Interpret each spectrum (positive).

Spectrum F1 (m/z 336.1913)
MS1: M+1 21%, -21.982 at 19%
55.0542/35  72.0806/445[C4H10N+]  103.0542/32  120.0806/999[C8H10N+]  219.1491/114[C13H19N2O+]
Assignment: C17H26N3O4+; most likely C17H25N3O4 as [M+H]+. No structure assigned. RT = 210 s CE 50.
Possible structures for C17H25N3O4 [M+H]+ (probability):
  Phe-Val-Ala, CC(NC(=O)C(NC(=O)C(N)Cc1ccccc1)C(C)C)C(=O)O, p=30%
  Val-Phe-Ala, CC(NC(=O)C(Cc1ccccc1)NC(=O)C(N)C(C)C)C(=O)O, p=9%
  Val-Ala-Phe, CC(NC(=O)C(N)C(C)C)C(=O)NC(Cc1ccccc1)C(=O)O, p=4%
  something else, p=57%

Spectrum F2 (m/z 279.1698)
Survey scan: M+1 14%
70.0650/262[C4H8N+]  86.0963/999[C5H12N+]  103.0544/45[C8H7+]  120.0806/575[C8H10N+]  166.0867/52[C9H12NO2+]
Assignment: Tentatively H-Leu-Phe-OH, CC(C)CC(N)C(=O)NC(Cc1ccccc1)C(=O)O or a related isomer (C15H22N2O3, [M+H]+). Class: Carboxylic acids and derivatives. RT = 210 s CE 50.
Possible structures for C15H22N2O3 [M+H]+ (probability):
  H-Leu-Phe-OH, CC(C)CC(N)C(=O)NC(Cc1ccccc1)C(=O)O, p=52%
  H-Ile-Phe, CCC(C)C(N)C(=O)NC(Cc1ccccc1)C(=O)O, p=6%
  something else, p=42%

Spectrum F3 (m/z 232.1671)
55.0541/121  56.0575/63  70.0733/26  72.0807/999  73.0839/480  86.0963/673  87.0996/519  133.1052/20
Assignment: Small ions: 86.0963 C5H12N+, 72.0807 C4H10N+, 55.0541 C4H7+. Commonly read as 86.0963 (leucine or isoleucine immonium), though other structures fit. The spectrum may be mixed. RT = 210 s CE 50.

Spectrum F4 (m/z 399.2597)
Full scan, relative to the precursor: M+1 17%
70.0650/999[C4H8N+]  72.0805/167[C4H10N+]  86.0966/28  143.1178/28  229.1544/184[C11H21N2O3+]
Assignment: Tentatively CCC(C)C(NC(=O)C1CCCN1C(=O)C(NC(=O)C(C)N)C(C)C)C(=O)O or a related isomer (C19H34N4O5, [M+H]+). RT = 211 s CE 50.
Possible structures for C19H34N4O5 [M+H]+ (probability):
  CCC(C)C(NC(=O)C1CCCN1C(=O)C(NC(=O)C(C)N)C(C)C)C(=O)O, p=30%
  CC(C)CC(NC(=O)C1CCCN1C(=O)C(NC(=O)C(C)N)C(C)C)C(=O)O (in silico), p=3%
  something else, p=67%

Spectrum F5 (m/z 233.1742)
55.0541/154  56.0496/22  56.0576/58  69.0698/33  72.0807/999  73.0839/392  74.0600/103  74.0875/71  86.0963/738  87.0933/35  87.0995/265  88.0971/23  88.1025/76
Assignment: Small ions: 86.0963 C5H12N+, 72.0807 C4H10N+, 55.0541 C4H7+. Commonly read as 86.0963 (leucine or isoleucine immonium), though other structures fit. The spectrum may be mixed. RT = 211 s CE 50.

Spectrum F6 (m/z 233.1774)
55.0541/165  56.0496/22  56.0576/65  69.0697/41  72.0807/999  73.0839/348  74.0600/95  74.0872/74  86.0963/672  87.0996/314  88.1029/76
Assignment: Small ions: 86.0963 C5H12N+, 72.0807 C4H10N+, 55.0541 C4H7+. Commonly read as 86.0963 (leucine or isoleucine immonium), though other structures fit. The spectrum may be mixed. RT = 212 s CE 50.

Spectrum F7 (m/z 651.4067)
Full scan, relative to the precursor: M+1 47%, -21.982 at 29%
72.0807/999[C4H10N+]  104.1069/156[C5H14NO+]  120.0806/897[C8H10N+]  171.1497/268[C9H19N2O+]  219.1483/135[C13H19N2O+]  372.2050/124[C21H28N2O4+•]
Assignment: C32H55N6O8+; most likely C16H27N3O4 as [2M+H]+. No structure assigned. This ion alone may not settle the call. RT = 212 s CE 50.

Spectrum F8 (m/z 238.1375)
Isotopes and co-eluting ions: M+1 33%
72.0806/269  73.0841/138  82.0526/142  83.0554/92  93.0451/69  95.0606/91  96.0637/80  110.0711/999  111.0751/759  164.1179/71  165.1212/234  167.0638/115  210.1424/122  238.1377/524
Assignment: Losses from the precursor: CO to 210.1424. Small ions: 164.1179 C9H14N3+, 110.0711 C5H8N3+, 95.0606 C5H7N2+, 93.0451 C5H5N2+, 72.0806 C4H10N+. Commonly read as 110.0711 (histidine immonium), though other structures fit. RT = 212 s CE 50.

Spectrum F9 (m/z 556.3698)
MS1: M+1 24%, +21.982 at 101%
67.9762/253  70.0650/740[C4H8N+]  72.0808/465[C4H10N+]  86.0965/999[C5H12N+]  94.0627/287  313.3910/277
Assignment: Ion formula probably C27H50N5O7+. A better scan would help confirm this. RT = 212 s CE 50.

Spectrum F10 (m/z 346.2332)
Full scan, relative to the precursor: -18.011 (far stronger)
56.0494/267[C3H6N+]  67.0838/125  70.0648/191[C4H8N+]  74.0601/472[C3H8NO+]  85.9825/136  86.0963/999[C5H12N+]  117.9627/131  142.1225/192[C8H16NO+]  187.1438/834[C9H19N2O2+]
Assignment: Tentatively Thr-Leu-Ile, CCC(C)C(NC(=O)C(CC(C)C)NC(=O)C(N)C(C)O)C(=O)O or a related isomer (C16H31N3O5, [M+H]+). RT = 212 s CE 50.

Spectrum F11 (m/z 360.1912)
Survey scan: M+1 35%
70.0650/999[C4H8N+]  72.0808/53[C4H10N+]  84.0444/36  86.0963/158[C5H12N+]  97.0280/72[C5H5O2+]  98.0598/45[C5H8NO+]  116.0707/22  120.0806/35  126.0553/22  166.0861/34  217.1346/39  263.1392/147[C14H19N2O3+]
Assignment: Likely Pro-Pro-Phe, O=C(O)C(Cc1ccccc1)NC(=O)C1CCCN1C(=O)C1CCCN1 or a close isomer (C19H25N3O4, [M+H]+). RT = 213 s CE 50.
Possible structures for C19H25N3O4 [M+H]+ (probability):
  Pro-Pro-Phe, O=C(O)C(Cc1ccccc1)NC(=O)C1CCCN1C(=O)C1CCCN1, p=73%
  something else, p=27%

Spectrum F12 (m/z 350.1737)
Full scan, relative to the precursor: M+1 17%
56.0495/240[C3H6N+]  72.0806/724[C4H10N+]  74.0596/477[C3H8NO+]  90.1148/93  101.0711/300[C4H9N2O+]  128.1066/172[C7H14NO+]  138.0530/124  173.1286/999[C8H17N2O2+]  253.1507/122  326.7991/113
Assignment: Tentatively Thr-Val-Met, CSCCC(NC(=O)C(NC(=O)C(N)C(C)O)C(C)C)C(=O)O or a related isomer (C14H27N3O5S, [M+H]+). RT = 213 s CE 50.
Possible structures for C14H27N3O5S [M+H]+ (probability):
  Thr-Val-Met, CSCCC(NC(=O)C(NC(=O)C(N)C(C)O)C(C)C)C(=O)O, p=65%
  Val-Thr-Met, CSCCC(NC(=O)C(NC(=O)C(N)C(C)C)C(C)O)C(=O)O, p=5%
  something else, p=30%

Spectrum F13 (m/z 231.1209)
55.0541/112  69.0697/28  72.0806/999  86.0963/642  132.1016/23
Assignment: Small ions: 86.0963 C5H12N+, 72.0806 C4H10N+, 55.0541 C4H7+. Commonly read as 86.0963 (leucine or isoleucine immonium), though other structures fit. The spectrum may be mixed. RT = 213 s CE 50.

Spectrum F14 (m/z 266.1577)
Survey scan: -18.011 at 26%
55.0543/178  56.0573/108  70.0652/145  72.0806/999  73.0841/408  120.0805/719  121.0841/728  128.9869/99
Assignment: Likely Valylphenylalanine, CC(C)C(N)C(=O)NC(Cc1ccccc1)C(=O)O or a close isomer (C14H20N2O3, [M+H]+). What was isolated is the M+1 isotope of that ion. RT = 213 s CE 50.

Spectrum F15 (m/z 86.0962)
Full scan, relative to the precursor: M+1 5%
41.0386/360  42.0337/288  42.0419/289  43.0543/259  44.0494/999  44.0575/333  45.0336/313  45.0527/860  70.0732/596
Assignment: C5H12N+; most likely C5H11N as [M+H]+. No structure assigned. Some main peaks are unassigned, so the spectrum may be mixed. RT = 213 s CE 50.

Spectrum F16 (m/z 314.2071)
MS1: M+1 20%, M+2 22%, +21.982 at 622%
70.0650/999[C4H8N+]  72.0807/125[C4H10N+]  169.1335/196[C9H17N2O+]  197.1293/27  217.1553/22
Assignment: Tentatively Pro-Val-Val, CC(C)C(NC(=O)C(NC(=O)C1CCCN1)C(C)C)C(=O)O or a related isomer (C15H27N3O4, [M+H]+). RT = 213 s CE 50.
Possible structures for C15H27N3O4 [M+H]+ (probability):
  Pro-Val-Val, CC(C)C(NC(=O)C(NC(=O)C1CCCN1)C(C)C)C(=O)O, p=67%
  something else, p=33%

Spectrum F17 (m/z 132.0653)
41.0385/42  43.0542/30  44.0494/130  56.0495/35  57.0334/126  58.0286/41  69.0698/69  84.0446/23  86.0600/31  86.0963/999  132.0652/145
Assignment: Small ions: 69.0698 C5H9+, 57.0334 C3H5O+, 44.0494 C2H6N+. The spectrum may be mixed. RT = 214 s CE 50.

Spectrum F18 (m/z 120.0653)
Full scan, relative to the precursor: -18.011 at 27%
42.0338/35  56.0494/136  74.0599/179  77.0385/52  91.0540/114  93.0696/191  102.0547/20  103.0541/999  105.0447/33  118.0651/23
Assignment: Ion formula C4H10NO3+; adduct and structure open. RT = 214 s CE 50.

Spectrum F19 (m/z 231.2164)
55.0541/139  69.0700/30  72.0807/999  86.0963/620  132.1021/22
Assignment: Small ions: 86.0963 C5H12N+, 72.0807 C4H10N+. Commonly read as 86.0963 (leucine or isoleucine immonium), though other structures fit. The spectrum may be mixed. RT = 214 s CE 50.

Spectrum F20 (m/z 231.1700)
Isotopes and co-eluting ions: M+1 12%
55.0541/113[C4H7+]  69.0698/28  72.0807/999[C4H10N+]  86.0963/603[C5H12N+]  132.1023/23
Assignment: Tentatively ValylIsoleucine, CCC(C)C(NC(=O)C(N)C(C)C)C(=O)O or a related isomer (C11H22N2O3, [M+H]+). RT = 214 s CE 50.

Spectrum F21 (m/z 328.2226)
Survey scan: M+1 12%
55.0543/29  69.0699/52[C5H9+]  70.0650/989[C4H8N+]  72.0807/592[C4H10N+]  86.0963/999[C5H12N+]  98.0607/27  116.0704/624[C5H10NO2+]  158.0962/26  163.0984/24  169.1341/40  176.0122/26  183.1499/28  185.1647/253[C10H21N2O+]  229.1548/77[C11H21N2O3+]
Assignment: Tentatively Leu-Val-Pro, CC(C)CC(N)C(=O)NC(C(=O)N1CCCC1C(=O)O)C(C)C or a related isomer (C16H29N3O4, [M+H]+). RT = 214 s CE 50.
Possible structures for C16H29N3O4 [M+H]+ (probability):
  Ile-Val-Pro, CCC(C)C(N)C(=O)NC(C(=O)N1CCCC1C(=O)O)C(C)C, p=14%
  Leu-Val-Pro, CC(C)CC(N)C(=O)NC(C(=O)N1CCCC1C(=O)O)C(C)C, p=6%
  Val-Ile-Pro, CCC(C)C(NC(=O)C(N)C(C)C)C(=O)N1CCCC1C(=O)O, p=6%
  something else, p=74%

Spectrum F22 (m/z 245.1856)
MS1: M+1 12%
69.0698/93[C5H9+]  70.0651/34  86.0963/999[C5H12N+]  120.0802/24  144.0802/31
Assignment: Tentatively H-Leu-Ile-OH, CCC(C)C(NC(=O)C(N)CC(C)C)C(=O)O or a related isomer (C12H24N2O3, [M+H]+). RT = 214 s CE 50.

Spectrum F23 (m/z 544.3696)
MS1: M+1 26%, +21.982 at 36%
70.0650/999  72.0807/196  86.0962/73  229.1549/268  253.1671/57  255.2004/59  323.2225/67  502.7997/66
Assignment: Small ions: 86.0962 C5H12N+, 72.0807 C4H10N+, 70.0650 C4H8N+. Commonly read as 70.0650 (proline immonium), though other structures fit. RT = 214 s CE 50.

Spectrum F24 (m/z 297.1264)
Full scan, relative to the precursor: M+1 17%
56.0494/763[C3H6N+]  61.0105/513[C2H5S+]  93.0699/40[C7H9+]  103.0544/66[C8H7+]  104.0527/458[C4H10NS+]  110.0713/39  120.0807/999[C8H10N+]  150.0579/23  166.0860/48[C9H12NO2+]
Assignment: Likely H-Phe-Met-OH, CSCCC(NC(=O)C(N)Cc1ccccc1)C(=O)O or a close isomer (C14H20N2O3S, [M+H]+). Class: Carboxylic acids and derivatives. RT = 214 s CE 50.
Possible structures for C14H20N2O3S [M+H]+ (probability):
  H-Phe-Met-OH, CSCCC(NC(=O)C(N)Cc1ccccc1)C(=O)O, p=82%
  something else, p=18%

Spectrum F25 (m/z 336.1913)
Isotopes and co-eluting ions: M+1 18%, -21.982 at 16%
55.0542/38  72.0806/401[C4H10N+]  103.0541/31  120.0806/999[C8H10N+]  189.1233/21  219.1489/124[C13H19N2O+]
Assignment: C17H26N3O4+; most likely C17H25N3O4 as [M+H]+. No structure assigned. RT = 215 s CE 50.
Possible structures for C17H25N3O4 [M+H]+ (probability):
  Phe-Val-Ala, CC(NC(=O)C(NC(=O)C(N)Cc1ccccc1)C(C)C)C(=O)O, p=30%
  Val-Phe-Ala, CC(NC(=O)C(Cc1ccccc1)NC(=O)C(N)C(C)C)C(=O)O, p=9%
  Val-Ala-Phe, CC(NC(=O)C(N)C(C)C)C(=O)NC(Cc1ccccc1)C(=O)O, p=4%
  something else, p=57%

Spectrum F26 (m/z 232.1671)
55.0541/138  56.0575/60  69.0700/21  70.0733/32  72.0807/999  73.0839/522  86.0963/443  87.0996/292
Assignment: Small ions: 86.0963 C5H12N+, 72.0807 C4H10N+, 55.0541 C4H7+. Commonly read as 86.0963 (leucine or isoleucine immonium), though other structures fit. The spectrum may be mixed. RT = 215 s CE 50.

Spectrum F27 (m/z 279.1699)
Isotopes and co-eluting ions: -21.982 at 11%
70.0650/999[C4H8N+]  86.0964/715[C5H12N+]  103.0543/50[C8H7+]  120.0806/731[C8H10N+]  166.0866/41[C9H12NO2+]  201.0471/39
Assignment: Tentatively H-Leu-Phe-OH, CC(C)CC(N)C(=O)NC(Cc1ccccc1)C(=O)O or a related isomer (C15H22N2O3, [M+H]+). RT = 215 s CE 50.
Possible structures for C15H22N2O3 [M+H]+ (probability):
  H-Leu-Phe-OH, CC(C)CC(N)C(=O)NC(Cc1ccccc1)C(=O)O, p=49%
  H-Ile-Phe, CCC(C)C(N)C(=O)NC(Cc1ccccc1)C(=O)O, p=6%
  something else, p=45%

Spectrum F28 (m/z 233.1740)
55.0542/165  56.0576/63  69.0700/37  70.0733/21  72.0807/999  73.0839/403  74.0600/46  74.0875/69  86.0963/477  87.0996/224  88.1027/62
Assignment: Small ions: 86.0963 C5H12N+, 72.0807 C4H10N+, 55.0542 C4H7+. Commonly read as 86.0963 (leucine or isoleucine immonium), though other structures fit. The spectrum may be mixed. RT = 215 s CE 50.

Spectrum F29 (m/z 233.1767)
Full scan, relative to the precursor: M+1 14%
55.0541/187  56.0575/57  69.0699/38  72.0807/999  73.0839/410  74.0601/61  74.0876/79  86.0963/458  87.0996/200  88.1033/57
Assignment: Tentatively ValylIsoleucine, CCC(C)C(NC(=O)C(N)C(C)C)C(=O)O or a related isomer (C11H22N2O3, [M+H]+). Class: Carboxylic acids and derivatives. What was isolated is the M+2 isotope of that ion. RT = 216 s CE 50.

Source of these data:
Species: Escherichia coli
Mass spectrometer: Thermo Orbitrap Exploris 240
Strain: clinical isolate
Material: culture supernatant
Time: 2 h
Dose: 4x MIC
Data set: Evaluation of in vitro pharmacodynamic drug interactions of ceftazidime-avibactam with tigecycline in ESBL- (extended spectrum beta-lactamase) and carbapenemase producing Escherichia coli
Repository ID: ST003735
